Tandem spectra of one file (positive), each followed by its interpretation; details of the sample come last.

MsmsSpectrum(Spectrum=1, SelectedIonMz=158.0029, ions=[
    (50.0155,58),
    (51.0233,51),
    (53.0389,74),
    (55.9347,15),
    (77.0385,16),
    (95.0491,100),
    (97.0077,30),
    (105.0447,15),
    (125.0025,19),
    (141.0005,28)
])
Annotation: Best ion formula, uncertain: C7H5NNaS+. This ion alone may not settle the call. Some main peaks are unassigned, so the spectrum may be mixed. Eluted at 8.4 min.

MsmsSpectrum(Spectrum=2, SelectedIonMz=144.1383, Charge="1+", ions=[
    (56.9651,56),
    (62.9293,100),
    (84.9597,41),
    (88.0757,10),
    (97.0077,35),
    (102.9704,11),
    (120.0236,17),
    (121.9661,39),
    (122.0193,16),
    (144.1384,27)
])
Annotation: C8H18NO+; most likely C8H17NO as [M+H]+. No structure assigned. Some main peaks are unassigned, so the spectrum may be mixed. Eluted at 8.4 min.

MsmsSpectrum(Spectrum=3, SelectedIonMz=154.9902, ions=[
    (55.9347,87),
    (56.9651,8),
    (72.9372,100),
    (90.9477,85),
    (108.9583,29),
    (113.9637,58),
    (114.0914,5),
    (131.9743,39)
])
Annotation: Reads as inorganic or metal-containing ion. Eluted at 8.4 min.

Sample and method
Source: Homo sapiens
Acquired on: Q Exactive
Sample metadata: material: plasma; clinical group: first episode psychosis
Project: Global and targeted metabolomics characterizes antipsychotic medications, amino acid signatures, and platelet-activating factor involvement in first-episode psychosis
